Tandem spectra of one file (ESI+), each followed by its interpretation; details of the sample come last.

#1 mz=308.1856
data = {308.185: (100, "C17H26NO4+ precursor"), 177.055: (32, "C10H9O3+ (loss of C7H17NO)"), 86.097: (25, "C5H12N+"), 208.133: (23, "C12H18NO2+ (loss of C5H8O2)"), 84.081: (22, "C5H10N+"), 70.065: (21, "C4H8N+"), 190.123: (20, "C12H16NO+ (loss of C5H10O3)"), 96.044: (12, "C5H6NO+"), 101.060: (12, "C5H9O2+"), 116.071: (11, "C5H10NO2+ (loss of C12H16O2)"), 72.081: (10, "C4H10N+"), 55.055: (9, "C4H7+"), 259.108: 8, 120.081: (7, "C8H10N+ (loss of C9H16O4)")}
Call: Ion formula probably C17H26NO4+. Confidence 0.73. tR 125 s.

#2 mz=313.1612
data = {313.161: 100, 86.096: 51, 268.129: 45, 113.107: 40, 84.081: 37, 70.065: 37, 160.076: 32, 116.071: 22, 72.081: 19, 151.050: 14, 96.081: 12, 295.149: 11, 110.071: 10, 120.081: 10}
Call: Formula candidates: C12H21N6O4+ (score 0.75, explains 86%). The first would be C12H20N6O4 as [M+H]+. If C12H21N6O4+: fragment formulas: 151.050 C7H7N2O2+, 120.081 C8H10N+, 116.071 C5H10NO2+, 113.107 C6H13N2+, 110.071 C5H8N3+, 96.081 C6H10N+, 86.096 C5H12N+, 84.081 C5H10N+, 72.081 C4H10N+, 70.065 C4H8N+. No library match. tR 122 s.

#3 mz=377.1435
data = {243.087: 100, 377.145: (91, "C17H21N4O6+ precursor"), 323.196: 44, 70.065: (39, "C4H8N+"), 86.097: (33, "C5H12N+"), 84.081: (22, "C5H10N+"), 116.071: (22, "C5H10NO2+"), 164.107: (19, "C10H14NO+"), 200.128: 18, 69.034: (14, "C4H5O+"), 185.092: (14, "C8H13N2O3+ (loss of C9H8N2O3)"), 244.091: 14, 99.044: (11, "C5H7O2+"), 324.199: 9}
Call: [M+H]+ of C17H20N4O6, probably Riboflavin, Cc1cc2nc3c(=O)[nH]c(=O)nc-3n(CC(O)C(O)C(O)CO)c2cc1C. Confidence 0.81. tR 121 s.
Ranked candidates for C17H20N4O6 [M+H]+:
0.81 Riboflavin, Cc1cc2nc3c(=O)[nH]c(=O)nc-3n(CC(O)C(O)C(O)CO)c2cc1C
0.04 Cc1cc2nc3[nH]c(=O)n(CC(O)C(O)C(O)CO)c(=O)c3nc2cc1C
0.15 something else

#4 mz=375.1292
data = {86.096: (100, "C5H12N+"), 243.087: (63, "C12H11N4O2+ (loss of C5H8O4)"), 84.081: (62, "C5H10N+"), 99.092: (53, "C5H11N2+"), 70.065: (52, "C4H8N+"), 375.126: (44, "C17H19N4O6+ precursor"), 116.071: (33, "C5H10NO2+"), 324.239: 32, 72.081: (30, "C4H10N+"), 342.250: 28, 120.081: (25, "C8H10N+"), 97.028: (20, "C5H5O2+"), 357.117: (20, "C17H17N4O5+ (loss of H2O)"), 156.138: 20}
Call: Ion formula probably C17H19N4O6+. Confidence 0.56. tR 127 s.
Ranked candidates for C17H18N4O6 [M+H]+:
0.26 Vitamin B2 aldehyde, Cc1cc2nc3c(=O)[nH]c(=O)nc-3n(CC(O)C(O)C(O)C=O)c2cc1C
0.04 Cc1cc2nc3c(=O)[nH]c(=O)nc-3n(CC3OC(O)C(O)C3O)c2cc1C
0.70 something else

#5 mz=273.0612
data = {273.061: (100, "C12H9N4O4+ precursor"), 202.061: (26, "C10H8N3O2+ (loss of C2HNO2)"), 246.051: (20, "C11H8N3O4+ (loss of HCN)"), 255.113: 12, 195.091: 7, 84.081: 3, 248.066: 3, 203.064: 3, 228.040: (3, "C11H6N3O3+ (loss of CH3NO)"), 247.054: 3, 230.056: (3, "C11H8N3O3+ (loss of HNCO)"), 86.096: 3, 70.065: 3, 209.107: 2}
Call: C12H9N4O4+; most likely C12H8N4O4 as [M+H]+. No structure assigned. Class: Pteridines and derivatives. This scan alone may not settle the call. Confidence 0.82. tR 116 s.
Ranked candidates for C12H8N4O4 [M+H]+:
0.09 5-methyl-[1,3]benzodioxolo[5,6-g]pteridine-7,9-dione, Cn1c2nc(=O)[nH]c(=O)c-2nc2cc3c(cc21)OCO3
0.06 7-methyl-2,4-dioxo-1H-benzo[g]pteridine-8-carboxylic acid, Cc1cc2nc3c(=O)[nH]c(=O)[nH]c3nc2cc1C(=O)O
0.06 8-methyl-2,4-dioxo-1H-benzo[g]pteridine-7-carboxylic acid, Cc1cc2nc3[nH]c(=O)[nH]c(=O)c3nc2cc1C(=O)O
0.79 something else

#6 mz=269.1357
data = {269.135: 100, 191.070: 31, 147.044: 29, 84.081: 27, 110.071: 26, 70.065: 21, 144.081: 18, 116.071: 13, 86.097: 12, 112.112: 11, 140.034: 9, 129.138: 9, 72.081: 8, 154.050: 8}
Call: By mass alone: 144.081 C10H10N+, 129.138 C7H17N2+, 116.071 C5H10NO2+, 112.112 C7H14N+, 86.097 C5H12N+, 84.081 C5H10N+, 72.081 C4H10N+, 70.065 C4H8N+. Often a marker: 86.097 (leucine or isoleucine immonium), 84.081 (lysine or pipecolate immonium), 70.065 (proline immonium); isomers are possible. No formula scored well. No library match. tR 125 s.

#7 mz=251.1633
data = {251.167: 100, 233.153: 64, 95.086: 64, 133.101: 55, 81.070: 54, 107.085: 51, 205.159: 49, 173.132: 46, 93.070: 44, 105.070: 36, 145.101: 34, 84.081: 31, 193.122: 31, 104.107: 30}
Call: Neutral losses: H2O to 233.153, CH2O2 to 205.159. By mass alone: 173.132 C13H17+, 145.101 C11H13+, 133.101 C10H13+, 107.085 C8H11+, 105.070 C8H9+, 104.107 C5H14NO+, 95.086 C7H11+, 93.070 C7H9+, 84.081 C5H10N+, 81.070 C6H9+. Often a marker: 104.107 (choline), 84.081 (lysine or pipecolate immonium); isomers are possible. No formula scored well. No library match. tR 116 s.

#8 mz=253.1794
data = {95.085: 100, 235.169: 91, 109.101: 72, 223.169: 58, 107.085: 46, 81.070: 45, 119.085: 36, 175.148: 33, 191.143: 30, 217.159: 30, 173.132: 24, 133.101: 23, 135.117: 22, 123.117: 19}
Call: Neutral losses: H2O to 235.169, CH2O to 223.169, 2 H2O to 217.159. By mass alone: 135.117 C10H15+, 133.101 C10H13+, 123.117 C9H15+, 119.085 C9H11+, 109.101 C8H13+, 107.085 C8H11+, 95.085 C7H11+, 81.070 C6H9+. No formula scored well. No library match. tR 128 s.

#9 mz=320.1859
data = {320.185: (100, "C18H26NO4+ precursor"), 84.081: (35, "C5H10N+"), 116.071: (32, "C5H10NO2+"), 70.065: (27, "C4H8N+"), 220.133: (23, "C13H18NO2+ (loss of C5H8O2)"), 86.096: (23, "C5H12N+"), 120.081: (14, "C8H10N+"), 72.081: (11, "C4H10N+"), 125.096: (10, "C8H13O+ (loss of C10H13NO3)"), 149.060: (10, "C9H9O2+ (loss of C9H17NO2)"), 101.060: (8, "C5H9O2+"), 177.102: 8, 55.055: (7, "C4H7+"), 123.079: 6}
Call: C18H26NO4+; most likely C18H25NO4 as [M+H]+. No structure assigned. Confidence 0.71. tR 123 s.

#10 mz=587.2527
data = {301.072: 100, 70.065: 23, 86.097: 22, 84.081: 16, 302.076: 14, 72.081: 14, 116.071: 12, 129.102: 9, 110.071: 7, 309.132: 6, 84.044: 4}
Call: By mass alone: 116.071 C5H10NO2+, 86.097 C5H12N+, 84.081 C5H10N+, 72.081 C4H10N+, 70.065 C4H8N+. Often a marker: 86.097 (leucine or isoleucine immonium), 84.081 (lysine or pipecolate immonium), 70.065 (proline immonium); isomers are possible. No formula scored well. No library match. tR 117 s.

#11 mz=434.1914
data = {86.096: (100, "C5H12N+"), 70.065: (93, "C4H8N+"), 84.081: (74, "C5H10N+"), 116.071: (61, "C5H10NO2+"), 72.081: (58, "C4H10N+"), 89.060: (38, "C4H9O2+"), 120.081: (36, "C8H10N+"), 210.091: (36, "C14H12NO+"), 129.102: (26, "C6H13N2O+"), 273.122: (23, "C15H17N2O3+ (loss of C6H11NO4)"), 88.039: (23, "C3H6NO2+"), 84.044: (22, "C4H6NO+"), 110.071: (21, "C5H8N3+"), 114.055: (21, "C5H8NO2+")}
Call: Ion formula probably C21H28N3O7+. Confidence 0.53. tR 126 s.

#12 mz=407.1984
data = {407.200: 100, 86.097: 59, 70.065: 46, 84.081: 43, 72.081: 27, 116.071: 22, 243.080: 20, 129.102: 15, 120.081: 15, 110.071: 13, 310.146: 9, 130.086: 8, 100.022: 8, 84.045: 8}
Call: By mass alone: 120.081 C8H10N+, 116.071 C5H10NO2+, 86.097 C5H12N+, 84.081 C5H10N+, 84.045 C4H6NO+, 72.081 C4H10N+, 70.065 C4H8N+. Often a marker: 120.081 (phenylalanine immonium), 86.097 (leucine or isoleucine immonium), 84.081 (lysine or pipecolate immonium); isomers are possible. Formula candidates: C21H31N2O4S+ (score 0.18, explains 95%). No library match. tR 123 s.

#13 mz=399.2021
data = {70.065: (100, "C4H8N+"), 86.097: (90, "C5H12N+"), 84.081: (80, "C5H10N+"), 116.071: (46, "C5H10NO2+"), 72.081: (39, "C4H10N+"), 399.200: (31, "C21H27N4O4+ precursor"), 120.081: (27, "C8H10N+"), 129.102: (20, "C6H13N2O+"), 215.139: (19, "C10H19N2O3+ (loss of C11H8N2O)"), 110.071: (19, "C5H8N3+"), 130.086: 17, 268.128: (12, "C12H18N3O4+ (loss of C9H9N)"), 84.044: (11, "C4H6NO+"), 132.081: (10, "C9H10N+")}
Call: Ion formula probably C21H27N4O4+. Another ion of the same compound would help confirm this. Confidence 0.66. tR 122 s.

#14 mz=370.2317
data = {370.233: (100, "C18H32N3O5+ precursor"), 86.097: (79, "C5H12N+"), 84.081: (72, "C5H10N+"), 110.071: (56, "C5H8N3+"), 70.065: (55, "C4H8N+"), 116.071: (40, "C5H10NO2+"), 72.081: (30, "C4H10N+"), 156.077: (26, "C6H10N3O2+"), 324.228: (20, "C17H30N3O3+ (loss of CH2O2)"), 120.081: (20, "C8H10N+"), 130.086: 17, 129.102: (14, "C6H13N2O+"), 84.044: (11, "C4H6NO+"), 102.055: (10, "C4H8NO2+")}
Call: Ion formula probably C18H32N3O5+. This scan alone may not settle the call. Confidence 0.79. tR 124 s.

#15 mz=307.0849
data = {307.085: (100, "C13H15N4O3S+ precursor"), 204.044: (39, "C6H10N3O3S+ (loss of C7H5N)"), 124.087: (33, "C6H10N3+ (piece *Nc1nc(C)cc(C)n1)"), 184.006: (23, "C7H6NO3S+ (piece *S(=O)(=O)c1ccc(NC=O)cc1)"), 241.108: (14, "C13H13N4O+ (loss of H2O2S)"), 148.050: (10, "C7H6N3O+ (loss of C6H9NO2S)"), 123.079: (10, "C6H9N3+•"), 136.039: (10, "C7H6NO2+ (loss of C6H9N3OS)"), 120.044: (7, "C7H6NO+ (piece *c1ccc(NC=O)cc1)"), 70.065: (6, "C4H8N+"), 84.081: (5, "C5H10N+"), 93.033: (4, "C6H5O+"), 86.096: 4, 122.071: (3, "C6H8N3+ (piece *Nc1nc(C)cc(C)n1)")}
Call: [M+H]+ of C13H14N4O3S, probably Cc1cc(C)nc(NS(=O)(=O)c2ccc(NC=O)cc2)n1. Class: Benzene and substituted derivatives. Confidence 0.72. tR 116 s.
Ranked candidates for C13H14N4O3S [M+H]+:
0.72 Cc1cc(C)nc(NS(=O)(=O)c2ccc(NC=O)cc2)n1
0.28 something else

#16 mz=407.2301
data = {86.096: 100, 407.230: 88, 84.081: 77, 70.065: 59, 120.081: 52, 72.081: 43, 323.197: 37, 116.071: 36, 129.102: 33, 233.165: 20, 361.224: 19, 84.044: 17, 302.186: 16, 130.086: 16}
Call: Neutral losses: CH2O2 to 361.224. By mass alone: 120.081 C8H10N+, 116.071 C5H10NO2+, 86.096 C5H12N+, 84.081 C5H10N+, 84.044 C4H6NO+, 72.081 C4H10N+, 70.065 C4H8N+. Often a marker: 120.081 (phenylalanine immonium), 86.096 (leucine or isoleucine immonium), 84.081 (lysine or pipecolate immonium); isomers are possible. Formula candidates: C20H31N4O5+ (score 0.33, explains 94%). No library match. tR 118 s.

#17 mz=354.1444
data = {150.055: (100, "C8H8NO2+"), 152.071: (91, "C8H10NO2+"), 281.128: (67, "C17H17N2O2+ (loss of C2H3NO2)"), 130.065: (61, "C9H8N+"), 225.087: (60, "C10H13N2O4+ (loss of C9H7N)"), 84.081: (53, "C5H10N+"), 354.145: (49, "C19H20N3O4+ precursor"), 310.154: (38, "C18H20N3O2+ (loss of CO2)"), 163.087: (37, "C9H11N2O+ (loss of C10H9NO3)"), 275.117: (37, "C18H15N2O+ (loss of CH5NO3)"), 86.096: (29, "C5H12N+"), 70.065: (28, "C4H8N+"), 292.144: (26, "C18H18N3O+ (loss of CH2O3)"), 293.125: 24}
Call: Tentatively Cc1ncc(CO)c(C2NC(C(=O)O)Cc3c2[nH]c2ccccc32)c1O (C19H19N3O4, [M+H]+). Confidence 0.53. tR 123 s.
Ranked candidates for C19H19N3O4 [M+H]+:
0.53 Cc1ncc(CO)c(C2NC(C(=O)O)Cc3c2[nH]c2ccccc32)c1O
0.47 something else

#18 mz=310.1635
data = {251.091: (100, "C13H15O5+ (loss of C3H9N)"), 252.095: 16, 132.081: (12, "C9H10N+ (loss of C7H14O5)"), 177.055: (9, "C10H9O3+ (loss of C6H15NO2)"), 84.081: (9, "C5H10N+"), 70.065: (6, "C4H8N+"), 310.166: (6, "C16H24NO5+ precursor"), 86.097: (6, "C5H12N+"), 207.065: (6, "C11H11O4+ (loss of C5H13NO)"), 175.039: 6, 264.123: (6, "C14H18NO4+ (loss of C2H6O)"), 136.039: (5, "C7H6NO2+ (loss of C9H18O3)"), 178.086: (4, "C10H12NO2+ (loss of C6H12O3)")}
Call: Tentatively Sinapine, COc1cc(C=CC(=O)OCC[N+](C)(C)C)cc(OC)c1O (C16H24NO5, [M]+). Confidence 0.64. tR 116 s.
Ranked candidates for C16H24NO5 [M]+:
0.64 Sinapine, COc1cc(C=CC(=O)OCC[N+](C)(C)C)cc(OC)c1O
0.05 COc1cc(C=CC(=O)OCC[N+](C)(C)C)c(OC)cc1O
0.31 something else

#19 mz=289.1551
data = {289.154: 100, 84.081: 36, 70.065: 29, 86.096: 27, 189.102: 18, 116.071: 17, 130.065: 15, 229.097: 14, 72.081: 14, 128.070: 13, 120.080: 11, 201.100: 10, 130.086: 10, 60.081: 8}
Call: By mass alone: 130.065 C9H8N+, 120.080 C8H10N+, 116.071 C5H10NO2+, 86.096 C5H12N+, 84.081 C5H10N+, 72.081 C4H10N+, 70.065 C4H8N+, 60.081 C3H10N+. Often a marker: 130.065 (indole methylene), 120.080 (phenylalanine immonium), 86.096 (leucine or isoleucine immonium); isomers are possible. Formula candidates: C16H21N2O3+ (score 0.27, explains 92%). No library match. tR 126 s.

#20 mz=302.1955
data = {302.195: (100, "C15H28NO5+ precursor"), 86.097: (59, "C5H12N+"), 112.076: (48, "C6H10NO+ (loss of C9H18O4)"), 140.071: (43, "C7H10NO2+ (loss of C8H18O3)"), 84.081: (37, "C5H10N+"), 266.174: (26, "C15H24NO3+ (loss of 2 H2O)"), 70.065: (26, "C4H8N+"), 162.055: (22, "C9H8NO2+ (loss of C6H20O3)"), 116.071: (21, "C5H10NO2+ (loss of C10H18O3)"), 142.123: (16, "C8H16NO+ (loss of C7H12O4)"), 101.060: (16, "C5H9O2+"), 184.133: (14, "C10H18NO2+ (loss of C5H10O3)"), 100.076: (13, "C5H10NO+"), 283.107: 12}
Call: C15H28NO5+; most likely C15H27NO5 as [M+H]+. No structure assigned. This scan alone may not settle the call. Confidence 0.80. tR 128 s.

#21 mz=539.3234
data = {539.323: (100, "C30H43N4O5+ precursor"), 191.070: (82, "C11H11O3+"), 129.138: (82, "C7H17N2+"), 147.044: (66, "C9H7O2+"), 112.112: (61, "C7H14N+"), 70.065: (45, "C4H8N+"), 248.127: (43, "C14H18NO3+"), 86.096: (42, "C5H12N+"), 84.081: (37, "C5H10N+"), 72.081: (33, "C4H10N+"), 319.201: (30, "C18H27N2O3+"), 116.071: (28, "C5H10NO2+"), 204.102: (25, "C12H14NO2+"), 155.118: (18, "C8H15N2O+")}
Call: C30H43N4O5+; most likely C30H42N4O5 as [M+H]+. No structure assigned. Confidence 0.81. tR 128 s.
Ranked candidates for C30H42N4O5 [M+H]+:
0.11 COc1ccc(C=CC(=O)N2CCCCNCCCNC(c3ccc(O)cc3)CC(=O)NCCC2)cc1OC (in silico)
0.89 something else

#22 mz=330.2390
data = {72.081: (100, "C4H10N+"), 171.149: (69, "C9H19N2O+ (loss of C7H13NO3)"), 84.081: (37, "C5H10N+"), 199.144: (29, "C10H19N2O2+ (loss of C6H13NO2)"), 268.096: 26, 86.096: (20, "C5H12N+"), 70.065: (10, "C4H8N+"), 185.165: (8, "C10H21N2O+ (loss of C6H11NO3)"), 172.153: 7, 116.071: (6, "C5H10NO2+"), 130.086: 6, 231.170: (5, "C11H23N2O3+ (loss of C5H9NO)"), 202.050: 5, 128.070: (5, "C6H10NO2+")}
Call: C16H32N3O4+; most likely C16H31N3O4 as [M+H]+. No structure assigned. Confidence 0.94. tR 124 s.
Ranked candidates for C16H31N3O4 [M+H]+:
0.29 Val-Val-Leu, CC(C)CC(NC(=O)C(NC(=O)C(N)C(C)C)C(C)C)C(=O)O
0.18 Val-Val-Ile, CCC(C)C(NC(=O)C(NC(=O)C(N)C(C)C)C(C)C)C(=O)O
0.53 something else

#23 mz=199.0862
data = {181.076: (100, "C12H9N2+ (loss of H2O)"), 199.087: (76, "C12H11N2O+ precursor"), 128.951: 15, 182.079: 14, 74.097: 7, 146.961: 7, 125.003: 5, 158.961: 5, 135.945: 5}
Call: C12H11N2O+; most likely C12H10N2O as [M+H]+. No structure assigned. Confidence 0.82. tR 117 s.
Ranked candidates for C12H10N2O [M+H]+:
0.07 OCc1nccc2c1[nH]c1ccccc12
0.04 9H-pyrido[3,4-b]indol-3-ylmethanol, OCc1cc2c(cn1)[nH]c1ccccc12
0.89 something else

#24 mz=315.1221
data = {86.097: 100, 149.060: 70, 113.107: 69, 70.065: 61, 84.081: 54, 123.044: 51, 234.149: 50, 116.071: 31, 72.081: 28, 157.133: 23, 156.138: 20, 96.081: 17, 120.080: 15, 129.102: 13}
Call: By mass alone: 156.138 C9H18NO+, 120.080 C8H10N+, 116.071 C5H10NO2+, 113.107 C6H13N2+, 96.081 C6H10N+, 86.097 C5H12N+, 84.081 C5H10N+, 72.081 C4H10N+, 70.065 C4H8N+. Often a marker: 86.097 (leucine or isoleucine immonium), 84.081 (lysine or pipecolate immonium), 70.065 (proline immonium); isomers are possible. No formula scored well. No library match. tR 126 s.

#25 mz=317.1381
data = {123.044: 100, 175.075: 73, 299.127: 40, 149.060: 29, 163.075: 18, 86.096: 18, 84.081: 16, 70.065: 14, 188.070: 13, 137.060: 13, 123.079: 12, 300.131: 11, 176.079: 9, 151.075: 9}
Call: Neutral losses: H2O to 299.127. By mass alone: 86.096 C5H12N+, 84.081 C5H10N+, 70.065 C4H8N+. Often a marker: 86.096 (leucine or isoleucine immonium), 84.081 (lysine or pipecolate immonium); isomers are possible. Formula candidates: C12H22N4O4P+ (score 0.13, explains 96%). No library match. tR 121 s.

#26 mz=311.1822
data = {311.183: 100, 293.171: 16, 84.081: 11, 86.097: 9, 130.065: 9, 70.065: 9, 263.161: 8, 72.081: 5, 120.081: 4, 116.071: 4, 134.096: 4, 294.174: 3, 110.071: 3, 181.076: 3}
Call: Neutral losses: H2O to 293.171. By mass alone: 120.081 C8H10N+, 116.071 C5H10NO2+, 86.097 C5H12N+, 84.081 C5H10N+, 72.081 C4H10N+, 70.065 C4H8N+. Often a marker: 120.081 (phenylalanine immonium), 86.097 (leucine or isoleucine immonium), 84.081 (lysine or pipecolate immonium); isomers are possible. Formula candidates: C12H27N2O7+ (score 0.09, explains 77%). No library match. tR 127 s.

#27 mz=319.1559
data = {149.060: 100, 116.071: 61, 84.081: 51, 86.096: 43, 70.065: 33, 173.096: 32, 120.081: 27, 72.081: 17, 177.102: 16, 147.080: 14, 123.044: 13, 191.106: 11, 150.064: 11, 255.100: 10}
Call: By mass alone: 120.081 C8H10N+, 116.071 C5H10NO2+, 86.096 C5H12N+, 84.081 C5H10N+, 72.081 C4H10N+, 70.065 C4H8N+. Often a marker: 120.081 (phenylalanine immonium), 86.096 (leucine or isoleucine immonium), 84.081 (lysine or pipecolate immonium); isomers are possible. No formula scored well. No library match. tR 127 s.

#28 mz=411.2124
data = {86.096: (100, "C5H12N+"), 70.065: (73, "C4H8N+"), 357.181: (69, "C20H25N2O4+ (loss of 3 H2O)"), 84.081: (65, "C5H10N+"), 200.128: (48, "C10H18NO3+"), 72.081: (42, "C4H10N+"), 164.107: (40, "C10H14NO+"), 116.071: (36, "C5H10NO2+"), 95.049: (29, "C6H7O+"), 120.081: (27, "C8H10N+"), 129.102: (23, "C6H13N2O+"), 358.185: 18, 110.071: 17, 109.065: (16, "C7H9O+")}
Call: C20H31N2O7+; most likely C20H30N2O7 as [M+H]+. No structure assigned. This scan alone may not settle the call. Confidence 0.73. tR 127 s.

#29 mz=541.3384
data = {191.070: (100, "C11H11O3+"), 541.338: (66, "C30H45N4O5+ precursor"), 112.112: (34, "C7H14N+"), 129.139: (30, "C7H17N2+"), 248.128: (19, "C14H18NO3+"), 377.254: (13, "C20H33N4O3+ (loss of C10H12O2)"), 84.081: (13, "C5H10N+"), 192.073: 10, 70.065: (10, "C4H8N+"), 151.075: (9, "C9H11O2+"), 98.096: (9, "C6H12N+"), 86.096: (8, "C5H12N+"), 155.118: (7, "C8H15N2O+"), 362.244: (6, "C20H32N3O3+ (loss of C10H13NO2)")}
Call: C30H45N4O5+; most likely C30H44N4O5 as [M+H]+. No structure assigned. Confidence 0.90. tR 120 s.

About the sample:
Organism or sample type: Mus musculus
MS platform: Q Exactive
Preparation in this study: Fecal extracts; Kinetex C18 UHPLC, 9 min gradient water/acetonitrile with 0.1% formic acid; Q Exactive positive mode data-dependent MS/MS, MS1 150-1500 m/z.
Method: C18 UHPLC, Q Exactive, positive mode
Strain: C57BL/6N
Material: feces
Project: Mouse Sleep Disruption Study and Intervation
